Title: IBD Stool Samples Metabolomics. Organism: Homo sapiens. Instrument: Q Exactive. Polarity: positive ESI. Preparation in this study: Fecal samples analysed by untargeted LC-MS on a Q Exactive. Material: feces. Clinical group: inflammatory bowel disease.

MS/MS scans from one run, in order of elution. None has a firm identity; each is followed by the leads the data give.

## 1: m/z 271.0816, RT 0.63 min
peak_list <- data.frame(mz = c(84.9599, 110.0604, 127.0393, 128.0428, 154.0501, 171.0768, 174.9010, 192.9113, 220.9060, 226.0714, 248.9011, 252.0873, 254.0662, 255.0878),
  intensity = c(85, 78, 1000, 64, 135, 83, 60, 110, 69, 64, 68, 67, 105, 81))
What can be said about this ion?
Tentative composition C12H15O7+.
Fragment ions: 127.0393 C6H7O3+

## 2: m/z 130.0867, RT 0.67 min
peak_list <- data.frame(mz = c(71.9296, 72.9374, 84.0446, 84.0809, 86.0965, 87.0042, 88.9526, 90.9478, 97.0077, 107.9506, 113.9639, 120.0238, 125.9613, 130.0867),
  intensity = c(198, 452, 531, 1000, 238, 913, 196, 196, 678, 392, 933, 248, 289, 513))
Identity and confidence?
C6H12NO2+; most likely C6H11NO2 as [M+H]+. No structure assigned. Much of the strong signal is not assigned to this ion.

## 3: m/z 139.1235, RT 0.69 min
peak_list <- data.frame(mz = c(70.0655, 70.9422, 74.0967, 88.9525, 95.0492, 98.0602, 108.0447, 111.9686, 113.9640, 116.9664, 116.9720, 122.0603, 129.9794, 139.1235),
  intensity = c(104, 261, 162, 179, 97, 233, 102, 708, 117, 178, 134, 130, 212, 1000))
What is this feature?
Tentative composition C8H15N2+. The call may need more than this one scan. Much of the strong signal is not assigned to this ion.

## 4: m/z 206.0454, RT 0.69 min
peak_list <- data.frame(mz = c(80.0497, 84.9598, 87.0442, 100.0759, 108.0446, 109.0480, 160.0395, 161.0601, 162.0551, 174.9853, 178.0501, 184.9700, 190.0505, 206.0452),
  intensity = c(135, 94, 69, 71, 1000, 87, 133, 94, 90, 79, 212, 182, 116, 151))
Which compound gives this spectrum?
Ion formula C10H8NO4+; adduct and structure open. A better scan would help confirm this.
Fragment ions: 108.0446 C6H6NO+ loss of C4H2O3; 160.0395 C9H6NO2+ loss of CH2O2; 162.0551 C9H8NO2+ loss of CO2; 178.0501 C9H8NO3+ loss of CO; 206.0452 C10H8NO4+ precursor

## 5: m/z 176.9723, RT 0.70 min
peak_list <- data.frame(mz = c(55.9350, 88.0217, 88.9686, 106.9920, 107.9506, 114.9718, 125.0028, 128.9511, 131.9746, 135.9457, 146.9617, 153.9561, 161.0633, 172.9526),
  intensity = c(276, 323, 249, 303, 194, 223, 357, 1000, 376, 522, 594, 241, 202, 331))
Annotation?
Reads as inorganic or metal-containing ion.

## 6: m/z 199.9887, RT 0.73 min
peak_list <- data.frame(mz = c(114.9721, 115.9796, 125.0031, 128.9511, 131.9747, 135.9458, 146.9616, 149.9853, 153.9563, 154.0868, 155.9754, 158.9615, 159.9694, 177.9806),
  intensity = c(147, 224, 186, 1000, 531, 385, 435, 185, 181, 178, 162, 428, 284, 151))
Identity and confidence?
Reads as inorganic or metal-containing ion.

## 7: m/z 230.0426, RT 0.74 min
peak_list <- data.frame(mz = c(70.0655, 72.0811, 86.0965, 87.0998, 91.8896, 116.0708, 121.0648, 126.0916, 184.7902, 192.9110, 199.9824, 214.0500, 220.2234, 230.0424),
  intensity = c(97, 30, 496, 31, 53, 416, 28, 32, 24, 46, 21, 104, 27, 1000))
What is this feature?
Ion formula C10H9NNaO4+; adduct and structure open. This ion alone may not settle the call.

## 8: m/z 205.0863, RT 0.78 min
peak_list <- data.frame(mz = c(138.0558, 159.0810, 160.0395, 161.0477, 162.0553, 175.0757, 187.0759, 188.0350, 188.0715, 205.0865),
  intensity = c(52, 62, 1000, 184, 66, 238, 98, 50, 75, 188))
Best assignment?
Ion formula C12H13O3+; adduct and structure open. Much of the strong signal is not assigned to this ion.

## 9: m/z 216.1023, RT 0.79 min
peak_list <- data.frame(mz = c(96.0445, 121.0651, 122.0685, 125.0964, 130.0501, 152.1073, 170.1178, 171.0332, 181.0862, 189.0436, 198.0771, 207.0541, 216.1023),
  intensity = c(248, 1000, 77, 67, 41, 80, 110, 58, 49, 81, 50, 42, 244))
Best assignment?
Tentative composition C13H14NO2+.
Fragment ions: 96.0445 C5H6NO+; 121.0651 C8H9O+ loss of C5H5NO; 216.1023 C13H14NO2+ precursor

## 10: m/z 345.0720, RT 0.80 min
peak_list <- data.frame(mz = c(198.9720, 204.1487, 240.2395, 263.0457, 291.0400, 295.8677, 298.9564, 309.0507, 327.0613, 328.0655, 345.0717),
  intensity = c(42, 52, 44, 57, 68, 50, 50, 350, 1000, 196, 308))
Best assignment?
Tentative composition C16H13N2O7+.
Fragment ions: 309.0507 C16H9N2O5+ loss of 2 H2O; 327.0613 C16H11N2O6+ loss of H2O; 345.0717 C16H13N2O7+ precursor

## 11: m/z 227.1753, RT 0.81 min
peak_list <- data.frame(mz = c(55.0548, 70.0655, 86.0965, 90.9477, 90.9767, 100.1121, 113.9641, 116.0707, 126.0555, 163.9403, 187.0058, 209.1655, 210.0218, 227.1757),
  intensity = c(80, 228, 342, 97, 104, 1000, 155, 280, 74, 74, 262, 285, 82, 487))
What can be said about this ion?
C12H23N2O2+; most likely C12H22N2O2 as [M+H]+. No structure assigned.
Candidates for C12H22N2O2 [M+H]+, with the chance of each: 1,8-diazacyclotetradecane-2,7-dione, O=C1CCCCC(=O)NCCCCCCN1 6%; Cyclo(L-leucyl-leucyl), CC(C)CC1NC(=O)C(CC(C)C)NC1=O 5%; other 89%
Fragment ions: 55.0548 C4H7+; 70.0655 C4H8N+; 86.0965 C5H12N+; 100.1121 C6H14N+; 116.0707 C5H10NO2+; 126.0555 C6H8NO2+; 209.1655 C12H21N2O+ loss of H2O; 227.1757 C12H23N2O2+ precursor

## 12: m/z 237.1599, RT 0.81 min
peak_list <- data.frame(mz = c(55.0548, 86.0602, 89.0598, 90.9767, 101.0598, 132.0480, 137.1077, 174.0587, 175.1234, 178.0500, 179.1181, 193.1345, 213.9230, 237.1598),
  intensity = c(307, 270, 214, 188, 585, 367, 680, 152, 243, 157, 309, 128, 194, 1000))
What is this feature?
Tentative composition C13H21N2O2+.
Fragment ions: 55.0548 C4H7+; 86.0602 C4H8NO+; 101.0598 C5H9O2+; 137.1077 C8H13N2+; 175.1234 C11H15N2+ loss of C2H6O2; 179.1181 C10H15N2O+ loss of C3H6O; 193.1345 C11H17N2O+ loss of C2H4O; 237.1598 C13H21N2O2+ precursor

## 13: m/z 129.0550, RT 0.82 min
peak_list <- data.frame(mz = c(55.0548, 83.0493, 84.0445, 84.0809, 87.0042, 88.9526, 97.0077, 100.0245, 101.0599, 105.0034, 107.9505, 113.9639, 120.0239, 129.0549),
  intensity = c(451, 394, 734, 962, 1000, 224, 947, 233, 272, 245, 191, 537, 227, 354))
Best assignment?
Mass differences fit CO to 101.0599, CH2O2 to 83.0493, C2H2O3 to 55.0548. Fragments with one fitting formula: 101.0599 C5H9O2+, 84.0445 C4H6NO+, 83.0493 C5H7O+, 55.0548 C4H7+.

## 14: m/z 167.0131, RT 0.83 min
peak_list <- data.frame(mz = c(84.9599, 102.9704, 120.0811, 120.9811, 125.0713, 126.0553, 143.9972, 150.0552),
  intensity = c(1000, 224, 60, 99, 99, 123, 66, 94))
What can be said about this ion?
Probably not a sample metabolite as such: calcium adduct ion, CaC5H7N2O2+.

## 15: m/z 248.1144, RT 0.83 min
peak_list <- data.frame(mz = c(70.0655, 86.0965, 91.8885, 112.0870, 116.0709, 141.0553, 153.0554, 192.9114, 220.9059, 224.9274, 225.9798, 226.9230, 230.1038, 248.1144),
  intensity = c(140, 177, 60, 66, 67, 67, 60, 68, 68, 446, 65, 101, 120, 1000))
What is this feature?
Tentative composition C11H14N5O2+. A better scan would help confirm this.
